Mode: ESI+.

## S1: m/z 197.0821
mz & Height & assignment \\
151.040 & 999 & C8H7O3+ \\
179.071 & 264 & C10H11O3+ \\
73.029 & 217 & C3H5O2+ \\
125.060 & 211 & C7H9O2+ \\
197.082 & 88 & precursor \\
151.076 & 61 & C9H11O2+ \\
137.060 & 49 & C8H9O2+ \\
91.055 & 28 &  \\
141.055 & 28 &  \\
55.018 & 27 &  \\
95.086 & 26 &  \\
95.050 & 25 &  \\
107.086 & 23 &  \\
67.055 & 20 &  \\
93.034 & 20 &  \\
Result: [M+H]+ of C10H12O4; best candidate, uncertain: beta-Hydroxypropiovanillone, COc1cc(C(=O)CCO)ccc1O. Eluted at 224 s.
Chance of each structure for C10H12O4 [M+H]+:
  beta-Hydroxypropiovanillone, COc1cc(C(=O)CCO)ccc1O (0.57)
  3-hydroxy-1-(3-hydroxy-4-methoxyphenyl)propan-1-one, COc1ccc(C(=O)CCO)cc1O (0.03)
  other (0.40)

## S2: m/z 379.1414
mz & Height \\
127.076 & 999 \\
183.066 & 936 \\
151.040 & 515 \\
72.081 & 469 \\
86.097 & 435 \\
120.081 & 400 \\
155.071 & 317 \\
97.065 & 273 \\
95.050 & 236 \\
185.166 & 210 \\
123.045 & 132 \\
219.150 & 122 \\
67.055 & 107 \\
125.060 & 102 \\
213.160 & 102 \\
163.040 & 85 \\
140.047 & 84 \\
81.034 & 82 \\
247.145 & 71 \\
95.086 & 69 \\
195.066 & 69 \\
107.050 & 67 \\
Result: Small ions: 127.076 C7H11O2+, 125.060 C7H9O2+, 123.045 C7H7O2+, 120.081 C8H10N+, 107.050 C7H7O+, 97.065 C6H9O+, 95.086 C7H11+, 95.050 C6H7O+, 86.097 C5H12N+, 81.034 C5H5O+, 72.081 C4H10N+, 67.055 C5H7+. Possible markers: 120.081 (phenylalanine immonium), 86.097 (leucine or isoleucine immonium). Eluted at 268 s.

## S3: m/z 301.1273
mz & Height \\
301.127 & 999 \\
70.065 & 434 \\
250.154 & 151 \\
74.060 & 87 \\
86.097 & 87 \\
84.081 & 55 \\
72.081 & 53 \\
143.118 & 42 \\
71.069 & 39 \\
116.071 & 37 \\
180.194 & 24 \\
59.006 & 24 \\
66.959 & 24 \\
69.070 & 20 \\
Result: Small ions: 116.071 C5H10NO2+, 86.097 C5H12N+, 84.081 C5H10N+, 74.060 C3H8NO+, 72.081 C4H10N+, 70.065 C4H8N+. Possible markers: 86.097 (leucine or isoleucine immonium), 70.065 (proline immonium). Eluted at 195 s.

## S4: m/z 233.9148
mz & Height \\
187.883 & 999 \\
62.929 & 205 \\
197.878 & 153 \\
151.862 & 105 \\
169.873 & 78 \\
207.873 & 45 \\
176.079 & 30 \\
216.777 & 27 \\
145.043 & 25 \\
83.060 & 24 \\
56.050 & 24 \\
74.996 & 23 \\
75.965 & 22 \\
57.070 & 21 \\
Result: Reads as inorganic or metal-containing ion. Eluted at 552 s.

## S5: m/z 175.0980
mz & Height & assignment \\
135.079 & 999 & C7H9N3+• \\
82.052 & 822 &  \\
134.072 & 595 & C7H8N3+ \\
94.053 & 488 & C5H6N2+• \\
95.060 & 438 & C5H7N2+ \\
175.097 & 299 & precursor \\
108.068 & 163 & C6H8N2+• \\
135.067 & 135 & C6H7N4+ \\
93.045 & 124 & C5H5N2+ \\
161.081 & 118 &  \\
55.038 & 87 &  \\
50.911 & 77 &  \\
144.050 & 72 &  \\
Result: Ion formula probably C9H11N4+. Eluted at 565 s.

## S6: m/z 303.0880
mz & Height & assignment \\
180.103 & 999 &  \\
167.035 & 615 & C8H7O4+ \\
107.050 & 372 & C7H7O+ \\
137.060 & 328 & C8H9O2+ \\
229.087 & 293 & C14H13O3+ \\
163.040 & 288 & C9H7O3+ \\
257.082 & 265 & C15H13O4+ \\
124.076 & 253 &  \\
303.087 & 139 & precursor \\
285.077 & 124 & C16H13O5+ \\
138.092 & 113 &  \\
135.045 & 74 & C8H7O2+ \\
120.082 & 59 &  \\
67.055 & 57 & C5H7+ \\
96.081 & 56 &  \\
81.070 & 48 & C6H9+ \\
79.055 & 46 & C6H7+ \\
135.117 & 37 &  \\
93.071 & 37 &  \\
221.811 & 33 &  \\
55.055 & 33 &  \\
Result: Ion formula C16H15O6+; adduct and structure open. Class: Flavonoids. Eluted at 334 s.

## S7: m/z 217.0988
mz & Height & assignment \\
217.098 & 999 & precursor \\
86.097 & 907 &  \\
69.045 & 650 & C3H5N2+ \\
103.055 & 353 & C8H7+ \\
107.049 & 265 & C7H7O+ \\
131.050 & 204 & C9H7O+ \\
79.055 & 175 & C6H7+ \\
69.070 & 53 & C5H9+ \\
179.993 & 50 &  \\
97.065 & 45 & C6H9O+ \\
157.864 & 37 &  \\
Result: Ion C12H13N2O2+, likely [M+H]+ of C12H12N2O2; structure open. Eluted at 208 s.
Chance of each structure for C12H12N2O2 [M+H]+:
  2-imidazol-1-yl-3-phenylpropanoic acid, O=C(O)C(Cc1ccccc1)n1ccnc1 (0.30)
  other (0.70)

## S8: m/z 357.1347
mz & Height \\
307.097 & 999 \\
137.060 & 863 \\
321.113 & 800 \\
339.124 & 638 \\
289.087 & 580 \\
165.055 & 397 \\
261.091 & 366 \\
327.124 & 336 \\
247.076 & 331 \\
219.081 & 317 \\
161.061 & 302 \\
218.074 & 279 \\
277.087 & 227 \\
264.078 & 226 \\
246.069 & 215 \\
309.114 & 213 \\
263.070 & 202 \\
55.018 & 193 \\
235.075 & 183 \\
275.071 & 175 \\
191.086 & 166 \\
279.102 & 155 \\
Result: Mass differences fit H2O to 339.124, CH2O to 327.124, 2 H2O to 321.113. Small ions: 55.018 C3H3O+. Eluted at 310 s.

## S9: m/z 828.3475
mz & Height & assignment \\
167.071 & 999 & C9H11O3+ \\
565.209 & 685 & C31H33O10+ \\
181.050 & 482 & C9H9O4+ \\
417.155 & 338 & C22H25O8+ \\
137.060 & 316 & C8H9O2+ \\
173.061 & 221 & C11H9O2+ \\
191.071 & 210 & C11H11O3+ \\
416.146 & 152 & C32H18N+ \\
151.076 & 115 & C9H11O2+ \\
153.055 & 112 & C8H9O3+ \\
165.055 & 109 & C9H9O3+ \\
131.050 & 106 & C9H7O+ \\
107.049 & 100 & C7H7O+ \\
387.146 & 98 & C21H23O7+ \\
205.086 & 96 & C12H13O3+ \\
145.066 & 90 & C10H9O+ \\
119.049 & 90 & C8H7O+ \\
163.076 & 87 & C10H11O2+ \\
203.071 & 85 & C12H11O3+ \\
161.060 & 84 & C10H9O2+ \\
133.029 & 81 & C8H5O2+ \\
123.045 & 77 & C7H7O2+ \\
Result: Tentatively COc1cc(C(O)C(CO)Oc2c(OC)cc(C3OCC4C(c5cc(OC)c(OC(CO)C(O)c6ccc(O)c(OC)c6)c(OC)c5)OCC34)cc2OC)ccc1O or a related isomer (C42H50O16, [M+NH4]+). Eluted at 324 s.
Chance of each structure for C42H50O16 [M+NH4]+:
  COc1cc(C(O)C(CO)Oc2ccc(C(O)C(CO)Oc3c(OC)cc(C4OCC5C(c6cc(OC)c(O)c(OC)c6)OCC45)cc3OC)cc2OC)ccc1O (0.20)
  COc1cc(C(O)C(CO)Oc2c(OC)cc(C3OCC4C(c5cc(OC)c(OC(CO)C(O)c6ccc(O)c(OC)c6)c(OC)c5)OCC34)cc2OC)ccc1O (0.07)
  Phyllostadimer A, COc1cc(C(O)C2COC(c3cc(OC)c(O)c(OC)c3)C(C3COC(C(O)c4ccc(O)c(OC)c4)COC3c3cc(OC)c(O)c(OC)c3)CO2)ccc1O (0.03)
  other (0.70)

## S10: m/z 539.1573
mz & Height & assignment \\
105.034 & 999 & C7H5O+ \\
153.019 & 926 & C7H5O4+ \\
273.077 & 790 & C15H13O5+ \\
249.077 & 283 & C13H13O5+ \\
81.034 & 161 & C5H5O+ \\
171.029 & 151 & C7H7O5+ \\
127.040 & 121 & C6H7O3+ \\
97.029 & 118 & C5H5O2+ \\
147.045 & 116 & C9H7O2+ \\
109.029 & 105 & C6H5O2+ \\
69.034 & 79 & C4H5O+ \\
123.045 & 70 & C7H7O2+ \\
67.018 & 66 & C4H3O+ \\
107.086 & 54 & C8H11+ \\
95.050 & 53 & C6H7O+ \\
85.029 & 50 & C4H5O2+ \\
195.030 & 50 & C9H7O5+ \\
53.039 & 49 & C4H5+ \\
81.070 & 44 & C6H9+ \\
105.070 & 41 & C8H9+ \\
79.055 & 41 & C6H7+ \\
126.022 & 40 &  \\
Result: Likely O=C(OCC1OC(Oc2cc(O)c3c(c2)OC(c2ccc(O)cc2)CC3=O)C(O)C(O)C1O)c1ccccc1 or a close isomer (C28H26O11, [M+H]+). Class: Flavonoids. Eluted at 340 s.
Chance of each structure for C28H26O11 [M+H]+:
  O=C(OCC1OC(Oc2cc(O)c3c(c2)OC(c2ccc(O)cc2)CC3=O)C(O)C(O)C1O)c1ccccc1 (0.72)
  other (0.28)

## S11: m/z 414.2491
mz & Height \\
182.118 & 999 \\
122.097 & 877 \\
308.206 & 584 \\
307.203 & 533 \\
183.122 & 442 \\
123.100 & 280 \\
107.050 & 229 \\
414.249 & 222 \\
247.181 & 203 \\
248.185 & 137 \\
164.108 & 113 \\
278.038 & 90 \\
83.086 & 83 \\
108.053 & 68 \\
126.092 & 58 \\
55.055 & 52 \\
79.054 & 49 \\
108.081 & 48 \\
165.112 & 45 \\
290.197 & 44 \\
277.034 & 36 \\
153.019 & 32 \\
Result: Small ions: 164.108 C10H14NO+, 126.092 C7H12NO+, 122.097 C8H12N+, 107.050 C7H7O+, 83.086 C6H11+, 55.055 C4H7+. Eluted at 272 s.

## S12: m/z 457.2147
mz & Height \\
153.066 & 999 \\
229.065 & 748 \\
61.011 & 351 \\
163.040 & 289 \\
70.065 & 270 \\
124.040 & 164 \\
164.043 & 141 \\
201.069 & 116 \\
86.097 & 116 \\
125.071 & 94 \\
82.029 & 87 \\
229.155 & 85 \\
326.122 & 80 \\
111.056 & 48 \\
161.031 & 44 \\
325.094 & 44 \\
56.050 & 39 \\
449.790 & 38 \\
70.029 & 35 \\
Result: Small ions: 153.066 C7H9N2O2+, 125.071 C6H9N2O+, 86.097 C5H12N+, 82.029 C4H4NO+, 70.065 C4H8N+. Possible markers: 70.065 (proline immonium). Eluted at 255 s.

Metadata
Organism: Mus musculus
Mass spectrometer: Q Exactive
Study: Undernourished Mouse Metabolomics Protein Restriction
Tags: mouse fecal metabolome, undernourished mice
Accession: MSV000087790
